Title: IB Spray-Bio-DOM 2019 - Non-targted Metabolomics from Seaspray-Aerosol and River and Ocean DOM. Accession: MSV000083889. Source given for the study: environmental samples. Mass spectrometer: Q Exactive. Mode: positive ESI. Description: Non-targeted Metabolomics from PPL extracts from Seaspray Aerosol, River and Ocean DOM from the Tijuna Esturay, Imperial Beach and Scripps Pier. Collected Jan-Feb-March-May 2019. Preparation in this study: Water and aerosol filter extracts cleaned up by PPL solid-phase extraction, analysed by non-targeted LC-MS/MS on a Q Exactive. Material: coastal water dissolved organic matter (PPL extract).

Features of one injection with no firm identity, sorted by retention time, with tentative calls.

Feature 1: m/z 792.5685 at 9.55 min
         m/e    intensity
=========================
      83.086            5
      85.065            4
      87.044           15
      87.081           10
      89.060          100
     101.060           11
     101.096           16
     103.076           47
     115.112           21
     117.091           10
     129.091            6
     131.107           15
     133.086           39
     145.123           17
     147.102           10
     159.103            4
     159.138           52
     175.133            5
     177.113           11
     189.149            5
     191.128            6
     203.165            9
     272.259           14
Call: Low-mass fragments fit 159.138 C9H19O2+, 147.102 C7H15O3+, 145.123 C8H17O2+, 131.107 C7H15O2+, 129.091 C7H13O2+, 117.091 C6H13O2+, 115.112 C7H15O+, 103.076 C5H11O2+, 101.096 C6H13O+, 101.060 C5H9O2+, 89.060 C4H9O2+, 87.081 C5H11O+, 87.044 C4H7O2+, 83.086 C6H11+. Often a marker: 89.060 (polyethylene glycol unit); isomers are possible. Formula: undetermined. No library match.

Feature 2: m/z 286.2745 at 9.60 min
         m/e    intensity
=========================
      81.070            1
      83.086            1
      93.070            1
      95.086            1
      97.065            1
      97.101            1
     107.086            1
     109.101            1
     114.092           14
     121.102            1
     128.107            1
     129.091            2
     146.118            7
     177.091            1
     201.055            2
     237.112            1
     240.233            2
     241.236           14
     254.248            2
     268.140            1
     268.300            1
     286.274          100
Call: The ion is C17H36NO2+. Class: Fatty Acyls.
Peaks: 286.274 C17H36NO2+ precursor; 254.248 C16H32NO+ (CH4O lost); 240.233 C15H30NO+ (C2H6O lost); 146.118 C7H16NO2+; 129.091 C7H13O2+; 128.107 C7H14NO+; 121.102 C9H13+; 114.092 C6H12NO+; 109.101 C8H13+; 97.101 C7H13+; 97.065 C6H9O+; 95.086 C7H11+; 93.070 C7H9+; 83.086 C6H11+; 81.070 C6H9+

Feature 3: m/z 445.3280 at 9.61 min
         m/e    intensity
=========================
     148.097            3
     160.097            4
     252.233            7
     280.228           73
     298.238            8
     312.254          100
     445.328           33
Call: Likely formula C23H44N2O6 ([M+H]+, ion C23H45N2O6+).
Peaks: 445.328 C23H45N2O6+ precursor; 312.254 C18H34NO3+; 298.238 C17H32NO3+; 280.228 C17H30NO2+; 252.233 C16H30NO+

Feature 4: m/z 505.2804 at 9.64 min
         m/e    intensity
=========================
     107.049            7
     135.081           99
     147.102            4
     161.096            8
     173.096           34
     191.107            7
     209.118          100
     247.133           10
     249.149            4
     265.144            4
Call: Best ion formula, uncertain: C28H41O8+.
Peaks: 249.149 C15H21O3+; 247.133 C15H19O3+; 209.118 C12H17O3+; 191.107 C12H15O2+; 173.096 C12H13O+; 161.096 C11H13O+; 135.081 C9H11O+; 107.049 C7H7O+

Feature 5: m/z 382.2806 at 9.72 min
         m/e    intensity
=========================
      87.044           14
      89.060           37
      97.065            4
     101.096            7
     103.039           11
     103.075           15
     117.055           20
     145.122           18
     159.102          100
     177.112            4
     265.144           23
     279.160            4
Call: Best ion formula, uncertain: C18H40NO7+. This scan alone may not settle the call.
Peaks: 159.102 C8H15O3+; 145.122 C8H17O2+; 117.055 C5H9O3+; 103.075 C5H11O2+; 103.039 C4H7O3+; 101.096 C6H13O+; 89.060 C4H9O2+; 87.044 C4H7O2+

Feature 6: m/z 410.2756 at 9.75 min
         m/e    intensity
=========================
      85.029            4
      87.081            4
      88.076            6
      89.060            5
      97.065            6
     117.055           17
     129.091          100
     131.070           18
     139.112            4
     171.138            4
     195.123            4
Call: Likely formula C19H36O8 ([M+NH4]+, ion C19H40NO8+).
Peaks: 171.138 C10H19O2+; 131.070 C6H11O3+; 129.091 C7H13O2+; 117.055 C5H9O3+; 97.065 C6H9O+; 89.060 C4H9O2+; 87.081 C5H11O+; 85.029 C4H5O2+

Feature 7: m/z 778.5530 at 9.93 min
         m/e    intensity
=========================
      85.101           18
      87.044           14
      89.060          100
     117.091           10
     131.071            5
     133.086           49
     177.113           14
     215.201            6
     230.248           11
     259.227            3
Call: Tentatively CCCCCCCCCOCCOCCOCCOCCOCCOCCOCCOCCOCCOCCOCCOCCOCCOCCO or a related isomer (C37H76O15, [M+NH4]+).
Peaks: 230.248 C14H32NO+; 215.201 C13H27O2+; 177.113 C8H17O4+; 131.071 C6H11O3+; 117.091 C6H13O2+; 89.060 C4H9O2+; 87.044 C4H7O2+; 85.101 C6H13+
Ranked candidates for C37H76O15 [M+NH4]+: CCCCCCCCCOCCOCCOCCOCCOCCOCCOCCOCCOCCOCCOCCOCCOCCOCCO: 38%; other: 62%

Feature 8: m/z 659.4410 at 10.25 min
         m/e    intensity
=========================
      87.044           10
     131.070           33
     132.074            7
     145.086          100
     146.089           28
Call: Best ion formula, uncertain: C31H64NO13+. What was isolated is the M+1 isotope of that ion.

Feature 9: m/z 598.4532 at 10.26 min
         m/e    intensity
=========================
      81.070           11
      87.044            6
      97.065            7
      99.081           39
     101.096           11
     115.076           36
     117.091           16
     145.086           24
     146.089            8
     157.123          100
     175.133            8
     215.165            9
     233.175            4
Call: Likely formula C30H60O10 ([M+NH4]+, ion C30H64NO10+). Class: Organooxygen compounds.
Peaks: 215.165 C12H23O3+; 175.133 C9H19O3+; 157.123 C9H17O2+; 145.086 C7H13O3+; 117.091 C6H13O2+; 115.076 C6H11O2+; 101.096 C6H13O+; 99.081 C6H11O+; 97.065 C6H9O+; 87.044 C4H7O2+; 81.070 C6H9+
Ranked candidates for C30H60O10 [M+NH4]+: C=CCOCC(C)OCC(C)OCC(C)OCC(C)OCC(C)OCC(C)OCC(C)OCC(C)OCC(C)O (in silico): 16%; C=CCOC(C)COC(C)COC(C)COC(C)COC(C)COC(C)COC(C)COC(C)COC(C)CO (in silico): 4%; 1,5,9,13,17,21,25,29,33,37-decaoxacyclotetracontane, C1COCCCOCCCOCCCOCCCOCCCOCCCOCCCOCCCOCCCOC1: 3%; other: 77%

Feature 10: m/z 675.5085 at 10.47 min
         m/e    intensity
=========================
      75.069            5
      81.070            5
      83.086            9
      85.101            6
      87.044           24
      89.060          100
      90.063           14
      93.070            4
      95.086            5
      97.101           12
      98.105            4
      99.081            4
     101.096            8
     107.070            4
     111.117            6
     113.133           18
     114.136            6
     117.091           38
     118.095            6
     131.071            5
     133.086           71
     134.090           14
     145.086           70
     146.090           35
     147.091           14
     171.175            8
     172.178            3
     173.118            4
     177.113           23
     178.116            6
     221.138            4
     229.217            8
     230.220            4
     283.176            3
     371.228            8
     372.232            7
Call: Likely formula C33H68O12 ([M+NH4]+, ion C33H72NO12+). Class: Organooxygen compounds. What was isolated is the M+1 isotope of that ion.

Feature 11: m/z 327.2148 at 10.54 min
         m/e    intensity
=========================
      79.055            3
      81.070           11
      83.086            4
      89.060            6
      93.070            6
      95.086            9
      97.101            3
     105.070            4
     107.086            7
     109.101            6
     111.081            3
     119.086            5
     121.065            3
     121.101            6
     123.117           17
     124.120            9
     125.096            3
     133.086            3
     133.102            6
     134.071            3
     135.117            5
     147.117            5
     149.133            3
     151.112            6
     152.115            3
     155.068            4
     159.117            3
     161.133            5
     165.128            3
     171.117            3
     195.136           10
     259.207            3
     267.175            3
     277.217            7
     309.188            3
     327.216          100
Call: Likely formula C16H32O5 ([M+Na]+, ion C16H32NaO5+). This ion alone may not settle the call.
Peaks: 327.216 C16H32NaO5+ precursor; 195.136 C10H20NaO2+; 171.117 C13H15+; 165.128 C11H17O+; 161.133 C12H17+; 159.117 C12H15+; 155.068 C6H12NaO3+; 151.112 C10H15O+; 149.133 C11H17+; 147.117 C11H15+; 135.117 C10H15+; 125.096 C8H13O+; 123.117 C9H15+; 121.101 C9H13+; 121.065 C8H9O+; 119.086 C9H11+; 111.081 C7H11O+; 109.101 C8H13+; 107.086 C8H11+; 105.070 C8H9+; 97.101 C7H13+; 95.086 C7H11+; 93.070 C7H9+; 89.060 C4H9O2+; 83.086 C6H11+; 81.070 C6H9+; 79.055 C6H7+

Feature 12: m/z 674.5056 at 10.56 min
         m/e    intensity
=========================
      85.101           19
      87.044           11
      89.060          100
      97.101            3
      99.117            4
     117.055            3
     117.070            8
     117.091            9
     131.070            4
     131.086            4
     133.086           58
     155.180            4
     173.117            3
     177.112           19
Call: Tentatively CCCCCCCCCCCOCCOCCOCCOCCOCCOCCOCCOCCOCCOCCOCCO or a related isomer (C33H68O12, [M+NH4]+). Class: Organooxygen compounds.
Peaks: 177.112 C8H17O4+; 117.091 C6H13O2+; 117.070 C9H9+; 89.060 C4H9O2+; 87.044 C4H7O2+; 85.101 C6H13+
Ranked candidates for C33H68O12 [M+NH4]+: CCCCCCCCCCCOCCOCCOCCOCCOCCOCCOCCOCCOCCOCCOCCO: 60%; other: 40%

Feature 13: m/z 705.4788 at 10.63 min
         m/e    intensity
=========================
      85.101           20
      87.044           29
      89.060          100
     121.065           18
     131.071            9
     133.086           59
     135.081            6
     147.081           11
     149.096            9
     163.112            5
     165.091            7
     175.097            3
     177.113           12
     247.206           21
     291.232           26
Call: Tentatively CCCCCCCCCc1ccc(OCCOCCOCCOCCOCCOCCOCCOCCOCCOCCOCCO)cc1 or a related isomer (C37H68O12, [M+H]+). Class: Phenol ethers.
Peaks: 291.232 C19H31O2+; 247.206 C17H27O+; 177.113 C8H17O4+; 165.091 C10H13O2+; 163.112 C11H15O+; 149.096 C10H13O+; 147.081 C10H11O+; 135.081 C9H11O+; 131.071 C6H11O3+; 121.065 C8H9O+; 89.060 C4H9O2+; 87.044 C4H7O2+; 85.101 C6H13+
Ranked candidates for C37H68O12 [M+H]+: CCCCCCCCCc1ccc(OCCOCCOCCOCCOCCOCCOCCOCCOCCOCCOCCO)cc1: 38%; CCCCCCC(C)(C)c1ccc(OCCOCCOCCOCCOCCOCCOCCOCCOCCOCCOCCO)cc1: 4%; CCC(C)CCC(CC)c1ccc(OCCOCCOCCOCCOCCOCCOCCOCCOCCOCCOCCO)cc1: 3%; other: 55%

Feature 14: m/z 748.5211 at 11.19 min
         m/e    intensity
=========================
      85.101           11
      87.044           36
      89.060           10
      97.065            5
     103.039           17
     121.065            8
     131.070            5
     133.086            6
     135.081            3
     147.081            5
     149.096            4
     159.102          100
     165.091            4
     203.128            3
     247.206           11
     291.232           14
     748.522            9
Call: Best ion formula, uncertain: C39H74NO12+. Class: Phenol ethers.
Peaks: 748.522 C39H74NO12+ precursor; 291.232 C19H31O2+; 247.206 C17H27O+; 165.091 C10H13O2+; 159.102 C8H15O3+; 147.081 C10H11O+; 131.070 C6H11O3+; 121.065 C8H9O+; 103.039 C4H7O3+; 97.065 C6H9O+; 89.060 C4H9O2+; 87.044 C4H7O2+; 85.101 C6H13+

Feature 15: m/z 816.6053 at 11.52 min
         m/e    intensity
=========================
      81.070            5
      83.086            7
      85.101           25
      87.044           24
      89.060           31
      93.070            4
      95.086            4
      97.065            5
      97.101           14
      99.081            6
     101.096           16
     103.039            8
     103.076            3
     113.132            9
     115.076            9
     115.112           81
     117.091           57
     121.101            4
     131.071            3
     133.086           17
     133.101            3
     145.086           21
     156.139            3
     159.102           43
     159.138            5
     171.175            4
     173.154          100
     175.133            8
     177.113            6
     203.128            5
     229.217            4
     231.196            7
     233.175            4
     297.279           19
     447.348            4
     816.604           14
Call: Best ion formula, uncertain: C41H86NO14+. The call may need more than this one scan.
Peaks: 816.604 C41H86NO14+ precursor; 447.348 C28H47O4+; 297.279 C19H37O2+; 231.196 C13H27O3+; 229.217 C14H29O2+; 203.128 C10H19O4+; 177.113 C8H17O4+; 175.133 C9H19O3+; 173.154 C10H21O2+; 159.138 C9H19O2+; 159.102 C8H15O3+; 145.086 C7H13O3+; 117.091 C6H13O2+; 115.112 C7H15O+; 115.076 C6H11O2+; 113.132 C8H17+; 103.039 C4H7O3+; 101.096 C6H13O+; 99.081 C6H11O+; 97.101 C7H13+; 97.065 C6H9O+; 95.086 C7H11+; 89.060 C4H9O2+; 87.044 C4H7O2+; 85.101 C6H13+; 83.086 C6H11+; 81.070 C6H9+
